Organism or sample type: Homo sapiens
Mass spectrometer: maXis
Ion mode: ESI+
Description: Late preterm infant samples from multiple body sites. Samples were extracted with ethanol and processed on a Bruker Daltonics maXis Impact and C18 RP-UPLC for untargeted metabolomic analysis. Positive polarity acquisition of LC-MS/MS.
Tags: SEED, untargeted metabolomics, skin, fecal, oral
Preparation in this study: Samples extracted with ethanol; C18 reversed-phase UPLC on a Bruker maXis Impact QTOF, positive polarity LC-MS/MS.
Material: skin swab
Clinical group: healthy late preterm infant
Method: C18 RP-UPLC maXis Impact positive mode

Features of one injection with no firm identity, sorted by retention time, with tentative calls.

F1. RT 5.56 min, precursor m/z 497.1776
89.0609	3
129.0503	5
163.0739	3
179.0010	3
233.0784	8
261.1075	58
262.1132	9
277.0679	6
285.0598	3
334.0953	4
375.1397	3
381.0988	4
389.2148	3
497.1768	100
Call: Likely formula C25H30O9 ([M+Na]+, ion C25H30NaO9+). A better scan would help confirm this.

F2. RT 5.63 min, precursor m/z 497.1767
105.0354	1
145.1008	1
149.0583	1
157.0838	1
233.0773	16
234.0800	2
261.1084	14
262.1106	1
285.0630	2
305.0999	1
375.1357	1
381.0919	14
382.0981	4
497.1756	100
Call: Fragments: 381.0919 C19H18NaO7+, 285.0630 C12H13O8+, 261.1084 C13H18NaO4+, 233.0773 C11H14NaO4+. Likely formula C25H30O9 ([M+Na]+, ion C25H30NaO9+). Likely class: Benzene and substituted derivatives.

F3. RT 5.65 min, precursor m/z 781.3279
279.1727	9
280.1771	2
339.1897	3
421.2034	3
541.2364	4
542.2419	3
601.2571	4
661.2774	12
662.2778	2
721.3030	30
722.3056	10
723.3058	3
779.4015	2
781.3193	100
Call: Losses from the precursor: C2H4O2 to 721.3030. Likely formula C36H54O17 ([M+Na]+, ion C36H54NaO17+). A better scan would help confirm this.

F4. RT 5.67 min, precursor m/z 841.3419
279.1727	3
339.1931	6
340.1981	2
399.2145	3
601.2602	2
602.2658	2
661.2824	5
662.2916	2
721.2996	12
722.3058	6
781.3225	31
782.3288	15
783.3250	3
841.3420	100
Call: Losses from the precursor: C2H4O2 to 781.3225, C6H12O6 to 661.2824.

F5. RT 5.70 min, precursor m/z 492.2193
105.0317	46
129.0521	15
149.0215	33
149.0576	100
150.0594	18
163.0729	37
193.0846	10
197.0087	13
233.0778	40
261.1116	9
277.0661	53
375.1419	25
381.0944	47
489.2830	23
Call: Ion formula probably C25H34NO9+. This ion alone may not settle the call. Much of the strong signal is not assigned to this ion.

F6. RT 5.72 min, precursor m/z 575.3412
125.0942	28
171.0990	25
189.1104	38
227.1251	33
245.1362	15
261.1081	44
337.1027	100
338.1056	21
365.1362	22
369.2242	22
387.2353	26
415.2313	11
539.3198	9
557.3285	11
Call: Losses from the precursor: H2O to 557.3285. Assigned ions: 557.3285 C29H49O10+, 415.2313 C21H35O8+, 387.2353 C20H35O7+, 369.2242 C20H33O6+, 245.1362 C12H21O5+, 189.1104 C9H17O4+. Ion formula probably C29H51O11+. Much of the strong signal is not assigned to this ion.

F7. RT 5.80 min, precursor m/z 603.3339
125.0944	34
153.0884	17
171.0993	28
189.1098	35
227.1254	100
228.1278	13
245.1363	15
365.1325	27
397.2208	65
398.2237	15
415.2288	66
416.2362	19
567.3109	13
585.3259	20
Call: Losses from the precursor: H2O to 585.3259, 2 H2O to 567.3109. Ion formula probably C30H51O12+. This ion alone may not settle the call. Much of the strong signal is not assigned to this ion.

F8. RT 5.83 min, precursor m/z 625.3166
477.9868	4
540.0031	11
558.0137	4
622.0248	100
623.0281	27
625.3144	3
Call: Ion formula probably C30H50NaO12+. A better scan would help confirm this. Much of the strong signal is not assigned to this ion.
